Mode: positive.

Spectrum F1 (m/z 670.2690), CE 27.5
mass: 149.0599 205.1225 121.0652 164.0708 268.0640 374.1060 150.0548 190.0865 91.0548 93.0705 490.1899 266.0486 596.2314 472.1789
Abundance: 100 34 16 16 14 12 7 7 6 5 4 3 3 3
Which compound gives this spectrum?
Low-mass fragments fit 121.0652 C8H9O+, 93.0705 C7H9+, 91.0548 C7H7+. Tentative formulas, best first: C26H44N3O17+ (score 0.17, explains 98%). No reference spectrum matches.

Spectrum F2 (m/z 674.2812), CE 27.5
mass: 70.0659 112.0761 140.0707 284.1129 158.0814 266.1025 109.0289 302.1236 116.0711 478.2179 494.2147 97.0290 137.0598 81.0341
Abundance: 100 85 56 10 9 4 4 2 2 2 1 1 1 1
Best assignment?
Low-mass fragments fit 158.0814 C7H12NO3+, 140.0707 C7H10NO2+, 112.0761 C6H10NO+. Formula: undetermined. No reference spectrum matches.

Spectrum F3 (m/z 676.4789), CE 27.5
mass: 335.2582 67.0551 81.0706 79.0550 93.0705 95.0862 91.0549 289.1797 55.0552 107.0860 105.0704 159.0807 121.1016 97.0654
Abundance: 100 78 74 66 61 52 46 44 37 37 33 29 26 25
annotation: [C21H35O3+] [C5H7+] [C6H9+] [C6H7+] [C7H9+] [C7H11+] [C7H7+] [C18H25O3+] [C4H7+] [C8H11+] [C8H9+] [C11H11O+] [C9H13+] [C6H9O+]
Best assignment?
C39H66NO8+; most likely C39H62O8 as [M+NH4]+. No structure assigned. Estimated probability 0.78.

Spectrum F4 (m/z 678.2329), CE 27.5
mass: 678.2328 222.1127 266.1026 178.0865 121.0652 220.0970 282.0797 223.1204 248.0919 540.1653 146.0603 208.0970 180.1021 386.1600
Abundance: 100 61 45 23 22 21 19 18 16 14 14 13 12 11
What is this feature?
Low-mass fragments fit 121.0652 C8H9O+. Tentative formulas, best first: C37H37NNaO10+ (score 0.08, explains 100%). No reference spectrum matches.

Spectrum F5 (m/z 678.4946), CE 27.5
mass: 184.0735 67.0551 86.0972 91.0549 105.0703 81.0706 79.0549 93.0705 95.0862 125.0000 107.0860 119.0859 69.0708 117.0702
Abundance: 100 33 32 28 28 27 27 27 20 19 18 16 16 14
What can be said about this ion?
Low-mass fragments fit 119.0859 C9H11+, 117.0702 C9H9+, 107.0860 C8H11+, 105.0703 C8H9+, 95.0862 C7H11+, 93.0705 C7H9+, 91.0549 C7H7+, 86.0972 C5H12N+, 81.0706 C6H9+, 79.0549 C6H7+. Formula: undetermined. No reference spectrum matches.

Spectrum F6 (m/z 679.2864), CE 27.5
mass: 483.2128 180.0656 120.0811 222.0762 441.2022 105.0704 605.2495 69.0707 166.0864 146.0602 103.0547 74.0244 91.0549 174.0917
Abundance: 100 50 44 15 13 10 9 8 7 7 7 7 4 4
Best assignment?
Low-mass fragments fit 120.0811 C8H10N+, 105.0704 C8H9+, 103.0547 C8H7+. Tentative formulas, best first: C36H43N2O11+ (score 0.19, explains 92%). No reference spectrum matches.

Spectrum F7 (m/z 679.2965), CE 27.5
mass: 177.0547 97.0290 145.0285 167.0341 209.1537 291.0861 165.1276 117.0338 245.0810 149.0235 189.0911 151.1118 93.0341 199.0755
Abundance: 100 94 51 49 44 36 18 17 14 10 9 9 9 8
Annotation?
Tentative formulas, best first: C34H47O14+ (score 0.79, explains 100%). If right, neutral C34H46O14, [M+H]+. Assuming C34H47O14+: fragment formulas: 291.0861 C15H15O6+, 245.0810 C14H13O4+, 209.1537 C13H21O2+, 199.0755 C13H11O2+, 189.0911 C12H13O2+, 177.0547 C10H9O3+, 167.0341 C8H7O4+, 165.1276 C11H17O+, 151.1118 C10H15O+, 149.0235 C8H5O3+, 145.0285 C9H5O2+, 117.0338 C8H5O+, 97.0290 C5H5O2+, 93.0341 C6H5O+. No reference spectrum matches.

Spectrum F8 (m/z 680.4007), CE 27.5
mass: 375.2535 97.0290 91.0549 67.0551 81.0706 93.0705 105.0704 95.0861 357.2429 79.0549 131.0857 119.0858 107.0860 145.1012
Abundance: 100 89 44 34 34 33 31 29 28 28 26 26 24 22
annotation: [C23H35O4+] [C5H5O2+] [C7H7+] [C5H7+] [C6H9+] [C7H9+] [C8H9+] [C7H11+] [C23H33O3+] [C6H7+] [C10H11+] [C9H11+] [C8H11+] [C11H13+]
Annotation?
Tentative composition C36H58NO11+. Estimated probability 0.82.

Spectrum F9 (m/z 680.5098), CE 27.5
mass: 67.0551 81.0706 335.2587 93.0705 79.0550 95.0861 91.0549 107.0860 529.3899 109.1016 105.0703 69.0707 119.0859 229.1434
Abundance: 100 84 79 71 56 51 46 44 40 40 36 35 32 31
annotation: [C5H7+] [C6H9+] [C21H35O3+] [C7H9+] [C6H7+] [C7H11+] [C7H7+] [C8H11+] - [C8H13+] [C8H9+] [C5H9+] [C9H11+] [C12H21O4+]
Identity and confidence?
Tentative composition C39H70NO8+.

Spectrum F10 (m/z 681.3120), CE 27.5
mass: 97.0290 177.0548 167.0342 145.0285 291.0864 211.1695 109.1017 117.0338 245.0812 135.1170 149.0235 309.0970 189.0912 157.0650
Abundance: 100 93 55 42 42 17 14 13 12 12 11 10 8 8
annotation: [C5H5O2+] [C10H9O3+] [C8H7O4+] [C9H5O2+] [C15H15O6+] [C13H23O2+] [C8H13+] [C8H5O+] [C14H13O4+] [C10H15+] [C8H5O3+] [C15H17O7+] [C12H13O2+] [C11H9O+]
Identity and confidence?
C34H49O14+; most likely C34H48O14 as [M+H]+. No structure assigned. Estimated probability 0.73.

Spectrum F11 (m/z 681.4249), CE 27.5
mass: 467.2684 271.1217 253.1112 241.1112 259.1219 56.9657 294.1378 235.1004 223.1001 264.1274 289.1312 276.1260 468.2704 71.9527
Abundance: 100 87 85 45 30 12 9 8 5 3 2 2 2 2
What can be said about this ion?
Tentative formulas, best first: C36H62N2O8P+ (score 0.08, explains 87%). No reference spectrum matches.

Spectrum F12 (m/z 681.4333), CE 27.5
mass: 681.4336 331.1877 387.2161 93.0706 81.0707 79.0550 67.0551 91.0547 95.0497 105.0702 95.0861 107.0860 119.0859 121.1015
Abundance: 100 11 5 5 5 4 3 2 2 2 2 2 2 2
annotation: [precursor] [C18H28NaO4+] [C21H32NaO5+] [C7H9+] [C6H9+] [C6H7+] [C5H7+] [C7H7+] [C6H7O+] [C8H9+] [C7H11+] [C8H11+] [C9H11+] [C9H13+]
Annotation?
C39H62NaO8+; most likely C39H62O8 as [M+Na]+. No structure assigned. Estimated probability 0.84.

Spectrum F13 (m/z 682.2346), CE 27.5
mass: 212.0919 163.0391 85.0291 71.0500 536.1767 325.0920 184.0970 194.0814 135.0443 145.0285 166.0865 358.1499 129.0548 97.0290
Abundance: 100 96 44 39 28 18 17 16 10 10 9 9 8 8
annotation: [C10H14NO4+] [C9H7O3+] [C4H5O2+] [C4H7O+] [C25H30NO12+] [C15H17O8+] [C9H14NO3+] [C10H12NO3+] [C8H7O2+] [C9H5O2+] [C9H12NO2+] [C16H24NO8+] [C6H9O3+] [C5H5O2+]
What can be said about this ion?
C31H40NO16+; most likely C31H39NO16 as [M+H]+. No structure assigned. Estimated probability 0.85.

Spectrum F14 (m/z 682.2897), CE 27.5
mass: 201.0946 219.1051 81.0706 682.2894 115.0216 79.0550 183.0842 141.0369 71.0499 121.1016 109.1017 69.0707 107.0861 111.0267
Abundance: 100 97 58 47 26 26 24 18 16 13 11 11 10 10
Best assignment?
Low-mass fragments fit 121.1016 C9H13+, 109.1017 C8H13+, 107.0861 C8H11+, 81.0706 C6H9+. Formula: undetermined. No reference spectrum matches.

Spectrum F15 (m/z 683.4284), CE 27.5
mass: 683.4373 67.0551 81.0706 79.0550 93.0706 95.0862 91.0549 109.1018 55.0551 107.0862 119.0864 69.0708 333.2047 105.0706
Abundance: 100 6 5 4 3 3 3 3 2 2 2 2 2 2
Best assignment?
Low-mass fragments fit 109.1018 C8H13+, 107.0862 C8H11+, 105.0706 C8H9+, 95.0862 C7H11+, 93.0706 C7H9+, 91.0549 C7H7+, 81.0706 C6H9+. Formula: undetermined. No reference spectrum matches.

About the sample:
Study organism: Osmanthus fragrans
Acquired on: Q Exactive
Data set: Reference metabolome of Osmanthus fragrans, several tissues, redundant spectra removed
